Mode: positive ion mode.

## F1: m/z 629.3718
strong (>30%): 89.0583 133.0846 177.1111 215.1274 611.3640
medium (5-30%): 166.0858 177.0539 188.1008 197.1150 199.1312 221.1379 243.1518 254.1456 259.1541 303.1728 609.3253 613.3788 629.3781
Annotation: Peaks explained: 215.1274 C11H19O4+, 133.0846 C6H13O3+. Likely formula C29H56O14 ([M+H]+, ion C29H57O14+). Confidence 0.76. Elutes at 3.9 min.
Candidates for C29H56O14 [M+H]+, with the chance of each: C#CCOCCOCCOCCOCCOCCOCCOCCOCCOCCOCCOCCOCCOCCO, p=38%; something else, p=62%

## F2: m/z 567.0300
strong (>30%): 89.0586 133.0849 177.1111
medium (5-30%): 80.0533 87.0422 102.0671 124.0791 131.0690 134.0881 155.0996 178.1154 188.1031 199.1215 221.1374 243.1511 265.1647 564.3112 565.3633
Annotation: Small ions: 89.0586 C4H9O2+, 87.0422 C4H7O2+. Elutes at 3.9 min.

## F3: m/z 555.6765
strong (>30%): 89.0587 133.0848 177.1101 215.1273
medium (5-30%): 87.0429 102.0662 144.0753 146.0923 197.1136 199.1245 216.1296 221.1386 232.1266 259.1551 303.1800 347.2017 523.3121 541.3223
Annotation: Small ions: 89.0587 C4H9O2+, 87.0429 C4H7O2+. Elutes at 3.8 min.

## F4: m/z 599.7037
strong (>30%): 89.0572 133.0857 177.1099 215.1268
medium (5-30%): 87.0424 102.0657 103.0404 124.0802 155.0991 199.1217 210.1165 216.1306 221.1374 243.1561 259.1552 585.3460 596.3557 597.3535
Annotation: Small ions: 133.0857 C6H13O3+, 87.0424 C4H7O2+. Elutes at 3.9 min.

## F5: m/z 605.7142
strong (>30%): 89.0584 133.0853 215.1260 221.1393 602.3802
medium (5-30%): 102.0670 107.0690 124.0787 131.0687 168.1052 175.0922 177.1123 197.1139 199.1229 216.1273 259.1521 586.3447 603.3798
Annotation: Small ions: 133.0853 C6H13O3+, 107.0690 C4H11O3+, 89.0584 C4H9O2+. Elutes at 3.9 min.

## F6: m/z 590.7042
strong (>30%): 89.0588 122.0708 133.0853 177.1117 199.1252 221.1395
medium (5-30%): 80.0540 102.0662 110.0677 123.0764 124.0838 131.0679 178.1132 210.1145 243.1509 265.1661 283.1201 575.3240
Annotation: Small ions: 133.0853 C6H13O3+, 89.0588 C4H9O2+. Elutes at 3.9 min.

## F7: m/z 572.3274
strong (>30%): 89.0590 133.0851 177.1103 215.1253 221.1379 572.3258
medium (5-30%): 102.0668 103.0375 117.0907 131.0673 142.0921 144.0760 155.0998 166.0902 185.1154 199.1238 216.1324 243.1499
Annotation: Small ions: 117.0907 C6H13O2+, 103.0375 C4H7O3+, 89.0590 C4H9O2+. Elutes at 3.9 min.

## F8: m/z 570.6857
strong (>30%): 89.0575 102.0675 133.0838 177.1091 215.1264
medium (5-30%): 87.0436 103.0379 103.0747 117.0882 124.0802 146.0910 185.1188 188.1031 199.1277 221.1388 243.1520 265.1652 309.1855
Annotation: Small ions: 103.0379 C4H7O3+, 87.0436 C4H7O2+. Elutes at 3.9 min.

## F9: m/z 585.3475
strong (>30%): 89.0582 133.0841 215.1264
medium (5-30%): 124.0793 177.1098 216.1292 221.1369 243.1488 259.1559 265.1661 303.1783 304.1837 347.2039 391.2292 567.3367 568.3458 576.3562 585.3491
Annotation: Likely formula C27H52O13 ([M+H]+, ion C27H53O13+). Confidence 0.76. Elutes at 3.9 min.
Candidates for C27H52O13 [M+H]+, with the chance of each: O=C(O)CCCCCCCC(=O)OCCOCCOCCOCCOCCOCCOCCOCCOCCO (in silico), p=10%; C#CCOCCOCCOCCOCCOCCOCCOCCOCCOCCOCCOCCOCCO, p=6%; something else, p=84%

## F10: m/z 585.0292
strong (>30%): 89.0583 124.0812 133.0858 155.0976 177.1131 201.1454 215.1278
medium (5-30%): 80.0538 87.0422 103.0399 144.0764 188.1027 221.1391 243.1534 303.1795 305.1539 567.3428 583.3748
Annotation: Small ions: 89.0583 C4H9O2+, 87.0422 C4H7O2+. Elutes at 3.9 min.

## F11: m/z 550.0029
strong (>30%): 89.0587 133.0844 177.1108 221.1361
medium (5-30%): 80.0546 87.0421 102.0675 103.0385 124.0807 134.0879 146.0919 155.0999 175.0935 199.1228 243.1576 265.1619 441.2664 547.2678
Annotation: Small ions: 103.0385 C4H7O3+, 89.0587 C4H9O2+. Elutes at 3.8 min.

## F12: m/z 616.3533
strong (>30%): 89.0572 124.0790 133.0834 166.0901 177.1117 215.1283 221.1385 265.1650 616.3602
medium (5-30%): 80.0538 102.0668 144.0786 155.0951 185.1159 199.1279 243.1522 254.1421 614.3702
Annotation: No confident match or formula. Elutes at 3.9 min.

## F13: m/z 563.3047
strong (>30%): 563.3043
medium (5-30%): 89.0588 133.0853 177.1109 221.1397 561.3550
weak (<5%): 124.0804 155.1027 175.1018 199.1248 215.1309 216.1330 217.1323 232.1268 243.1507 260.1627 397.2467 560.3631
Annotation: Small ions: 133.0853 C6H13O3+, 89.0588 C4H9O2+. Elutes at 3.8 min.

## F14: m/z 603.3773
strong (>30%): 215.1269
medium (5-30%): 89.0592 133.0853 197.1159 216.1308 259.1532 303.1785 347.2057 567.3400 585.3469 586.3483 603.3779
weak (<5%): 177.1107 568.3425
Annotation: Small ions: 133.0853 C6H13O3+, 89.0592 C4H9O2+. Elutes at 3.9 min.

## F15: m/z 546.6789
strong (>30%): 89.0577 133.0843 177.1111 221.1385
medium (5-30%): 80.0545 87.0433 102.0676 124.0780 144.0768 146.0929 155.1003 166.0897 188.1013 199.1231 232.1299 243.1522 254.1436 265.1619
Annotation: Small ions: 87.0433 C4H7O2+. Elutes at 3.8 min.

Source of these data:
Organism: Homo sapiens
MS platform: maXis impact HD
Extract: 90% ethanol-water
Material: stool (fecal swab)
Method: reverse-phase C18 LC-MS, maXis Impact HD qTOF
Project: American Gut Phase 1 - Metabolomics
Repository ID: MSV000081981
